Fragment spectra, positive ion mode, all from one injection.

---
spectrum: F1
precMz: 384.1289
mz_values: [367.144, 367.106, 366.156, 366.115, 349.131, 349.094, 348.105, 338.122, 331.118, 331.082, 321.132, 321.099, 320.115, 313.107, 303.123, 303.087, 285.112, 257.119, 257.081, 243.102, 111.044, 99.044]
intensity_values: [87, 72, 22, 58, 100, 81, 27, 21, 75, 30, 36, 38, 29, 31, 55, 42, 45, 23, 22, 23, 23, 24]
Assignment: Ion formula probably C17H22NO9+. RT 2.8 min.

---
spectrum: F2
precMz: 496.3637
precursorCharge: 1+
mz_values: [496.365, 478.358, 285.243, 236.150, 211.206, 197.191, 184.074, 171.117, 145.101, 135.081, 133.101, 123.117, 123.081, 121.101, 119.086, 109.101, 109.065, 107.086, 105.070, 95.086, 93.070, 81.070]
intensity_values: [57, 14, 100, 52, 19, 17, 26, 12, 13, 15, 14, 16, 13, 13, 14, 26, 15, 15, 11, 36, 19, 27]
assignment: ["C28H50NO6+ (precursor)", null, "C17H33O3+", "C10H22NO5+", "C14H27O+", "C13H25O+", "C9H12O4+•", "C13H15+", "C11H13+", "C9H11O+", "C10H13+", "C9H15+", "C8H11O+", "C9H13+", "C9H11+", "C8H13+", "C7H9O+", "C8H11+", "C8H9+", "C7H11+", "C7H9+", "C6H9+"]
Assignment: C28H50NO6+; most likely C28H49NO6 as [M+H]+. No structure assigned. (p = 0.84). RT 9.9 min.

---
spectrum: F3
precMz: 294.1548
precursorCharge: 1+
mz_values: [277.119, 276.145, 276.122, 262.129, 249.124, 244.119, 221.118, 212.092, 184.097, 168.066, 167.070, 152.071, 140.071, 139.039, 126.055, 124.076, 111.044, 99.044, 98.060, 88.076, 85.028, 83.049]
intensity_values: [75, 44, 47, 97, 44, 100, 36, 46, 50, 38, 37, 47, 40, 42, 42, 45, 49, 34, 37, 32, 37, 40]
assignment: [null, "C12H22NO6+", null, "C11H20NO6+", null, "C11H18NO5+", null, "C10H14NO4+", "C9H14NO3+", null, "C9H11O3+", "C8H10NO2+", "C7H10NO2+", "C7H7O3+", "C6H8NO2+", "C7H10NO+", "C6H7O2+", "C5H7O2+", "C5H8NO+", "C4H10NO+", "C4H5O2+", "C5H7O+"]
Assignment: C12H24NO7+; most likely C12H23NO7 as [M+H]+. No structure assigned. (p = 0.86). RT 1.5 min.

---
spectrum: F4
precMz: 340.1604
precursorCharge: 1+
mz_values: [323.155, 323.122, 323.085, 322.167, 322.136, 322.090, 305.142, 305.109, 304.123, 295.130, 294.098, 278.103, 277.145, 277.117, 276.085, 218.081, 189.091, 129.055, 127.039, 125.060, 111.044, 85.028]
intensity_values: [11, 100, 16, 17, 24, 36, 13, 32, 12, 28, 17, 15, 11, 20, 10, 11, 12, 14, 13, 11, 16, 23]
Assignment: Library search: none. Formula: undetermined. Low-mass fragments fit 129.055 C6H9O3+, 127.039 C6H7O3+, 125.060 C7H9O2+, 111.044 C6H7O2+, 85.028 C4H5O2+. RT 1.5 min.

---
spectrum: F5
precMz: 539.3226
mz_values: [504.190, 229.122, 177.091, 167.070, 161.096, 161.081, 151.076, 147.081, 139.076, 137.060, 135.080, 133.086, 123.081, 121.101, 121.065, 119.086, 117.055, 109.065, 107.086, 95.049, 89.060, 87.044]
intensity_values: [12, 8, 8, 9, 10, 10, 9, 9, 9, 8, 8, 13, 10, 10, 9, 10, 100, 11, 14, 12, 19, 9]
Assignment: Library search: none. Tentative formulas, best first: C29H47O9+ (95% of fragment height). Low-mass fragments fit 167.070 C9H11O3+, 161.081 C7H13O4+, 151.076 C9H11O2+, 139.076 C8H11O2+, 135.080 C9H11O+, 133.086 C6H13O3+, 123.081 C8H11O+, 121.101 C9H13+, 121.065 C8H9O+, 119.086 C9H11+, 117.055 C5H9O3+, 109.065 C7H9O+, 107.086 C8H11+, 95.049 C6H7O+, 89.060 C4H9O2+, 87.044 C4H7O2+. Possible markers: 89.060 (polyethylene glycol unit). RT 6.6 min.

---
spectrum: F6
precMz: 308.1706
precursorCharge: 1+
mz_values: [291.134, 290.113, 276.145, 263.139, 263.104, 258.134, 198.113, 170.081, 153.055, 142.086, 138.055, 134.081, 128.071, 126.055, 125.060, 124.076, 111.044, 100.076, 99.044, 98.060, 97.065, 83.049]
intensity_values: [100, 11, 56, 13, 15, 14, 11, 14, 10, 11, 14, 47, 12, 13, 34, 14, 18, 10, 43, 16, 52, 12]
assignment: [null, null, "C12H22NO6+", null, null, "C12H20NO5+", "C10H16NO3+", null, "C8H9O3+", null, null, null, null, null, "C7H9O2+", null, "C6H7O2+", null, "C5H7O2+", null, "C6H9O+", "C5H7O+"]
Assignment: Ion formula probably C13H26NO7+. This spectrum alone may not be enough to confirm it. (p = 0.62). RT 1.6 min.

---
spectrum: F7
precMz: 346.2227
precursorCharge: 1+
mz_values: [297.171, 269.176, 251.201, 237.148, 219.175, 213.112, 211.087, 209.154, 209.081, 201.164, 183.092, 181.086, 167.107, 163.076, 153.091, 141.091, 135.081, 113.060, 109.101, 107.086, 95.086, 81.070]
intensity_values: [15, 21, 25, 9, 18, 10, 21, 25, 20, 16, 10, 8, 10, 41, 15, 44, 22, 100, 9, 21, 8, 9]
assignment: [null, "C15H25O4+", "C16H27O2+", "C14H21O3+", "C15H23O+", "C11H17O4+", null, "C13H21O2+", null, "C15H21+", null, "C10H13O3+", "C10H15O2+", "C10H11O2+", "C9H13O2+", "C8H13O2+", "C9H11O+", "C6H9O2+", "C8H13+", "C8H11+", "C7H11+", "C6H9+"]
Assignment: C17H32NO6+; most likely C17H28O6 as [M+NH4]+. No structure assigned. (p = 0.87). RT 10.2 min.

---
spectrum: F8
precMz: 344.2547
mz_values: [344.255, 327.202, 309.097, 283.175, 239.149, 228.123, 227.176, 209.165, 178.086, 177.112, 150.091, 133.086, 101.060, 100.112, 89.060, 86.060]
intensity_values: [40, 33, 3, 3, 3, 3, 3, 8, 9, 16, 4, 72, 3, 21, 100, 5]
assignment: ["C17H34N3O4+ (precursor)", null, null, null, null, null, null, "C12H21N2O+", "C10H12NO2+", null, "C9H12NO+", null, null, "C6H14N+", null, "C4H8NO+"]
Assignment: Ion formula probably C17H34N3O4+. This spectrum alone may not be enough to confirm it. (p = 0.67). RT 2.9 min.

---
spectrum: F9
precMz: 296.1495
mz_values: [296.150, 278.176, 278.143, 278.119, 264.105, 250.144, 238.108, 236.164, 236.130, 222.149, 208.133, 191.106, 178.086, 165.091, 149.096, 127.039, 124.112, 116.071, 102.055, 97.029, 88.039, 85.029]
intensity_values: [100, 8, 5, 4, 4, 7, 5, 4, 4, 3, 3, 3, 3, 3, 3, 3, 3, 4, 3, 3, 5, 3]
assignment: ["C15H22NO5+ (precursor)", null, null, null, null, "C14H20NO3+", "C12H16NO4+", null, null, "C13H20NO2+", "C12H18NO2+", "C12H15O2+", "C10H12NO2+", "C10H13O2+", "C10H13O+", "C6H7O3+", "C8H14N+", "C5H10NO2+", "C4H8NO2+", "C5H5O2+", "C3H6NO2+", "C4H5O2+"]
Assignment: Ion formula probably C15H22NO5+. (p = 0.74). RT 0.7 min.

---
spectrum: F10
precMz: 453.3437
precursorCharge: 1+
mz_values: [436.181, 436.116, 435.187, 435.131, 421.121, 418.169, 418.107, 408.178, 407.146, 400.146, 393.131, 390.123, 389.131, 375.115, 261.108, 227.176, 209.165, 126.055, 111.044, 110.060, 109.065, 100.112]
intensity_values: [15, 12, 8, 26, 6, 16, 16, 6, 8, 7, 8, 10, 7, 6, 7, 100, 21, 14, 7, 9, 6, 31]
assignment: [null, null, null, null, null, null, null, null, null, null, null, null, null, null, null, "C12H23N2O2+", "C12H21N2O+", "C6H8NO2+", "C6H7O2+", "C6H8NO+", "C7H9O+", "C6H14N+"]
Assignment: Ion formula probably C24H45N4O4+. (p = 0.74). RT 2.9 min.

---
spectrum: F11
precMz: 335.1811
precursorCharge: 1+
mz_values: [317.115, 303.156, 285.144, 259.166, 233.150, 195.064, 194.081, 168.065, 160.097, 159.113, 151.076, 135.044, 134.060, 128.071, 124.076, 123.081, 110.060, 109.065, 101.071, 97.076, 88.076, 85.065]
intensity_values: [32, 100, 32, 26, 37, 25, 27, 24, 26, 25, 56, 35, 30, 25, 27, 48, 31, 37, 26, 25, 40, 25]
assignment: [null, "C13H23N2O6+", "C13H21N2O5+", "C12H23N2O4+", "C10H21N2O4+", null, null, "C8H10NO3+", "C7H14NO3+", "C7H15N2O2+", "C9H11O2+", "C8H7O2+", "C8H8NO+", "C6H10NO2+", "C7H10NO+", "C8H11O+", "C6H8NO+", "C7H9O+", "C4H9N2O+", "C5H9N2+", "C4H10NO+", "C5H9O+"]
Assignment: Ion formula probably C14H27N2O7+. Another ion of the same compound would help confirm this. (p = 0.74). RT 1.2 min.

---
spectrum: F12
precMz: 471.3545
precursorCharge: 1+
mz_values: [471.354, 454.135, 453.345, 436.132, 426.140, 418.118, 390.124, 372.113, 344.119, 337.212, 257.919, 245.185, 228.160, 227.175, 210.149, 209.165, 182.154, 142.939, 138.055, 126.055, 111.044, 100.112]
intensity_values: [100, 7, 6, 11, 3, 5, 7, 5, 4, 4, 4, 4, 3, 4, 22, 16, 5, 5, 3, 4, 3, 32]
assignment: ["C24H47N4O5+ (precursor)", null, "C24H45N4O4+", null, null, null, null, null, null, null, null, "C12H25N2O3+", "C12H22NO3+", "C12H23N2O2+", "C12H20NO2+", "C12H21N2O+", "C11H20NO+", null, "C7H8NO2+", "C6H8NO2+", "C6H7O2+", "C6H14N+"]
Assignment: Ion formula probably C24H47N4O5+. (p = 0.57). RT 0.7 min.
Ranked candidates for C24H46N4O5 [M+H]+: NCCCCCCNC(=O)CCCCC(=O)NCCCCCCNC(=O)CCCCC(=O)O, p=38% | something else, p=62%

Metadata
Source given for the study: Ocean Environmental Samples
Mass spectrometer: Q Exactive
Sample metadata: method: Q Exactive
Data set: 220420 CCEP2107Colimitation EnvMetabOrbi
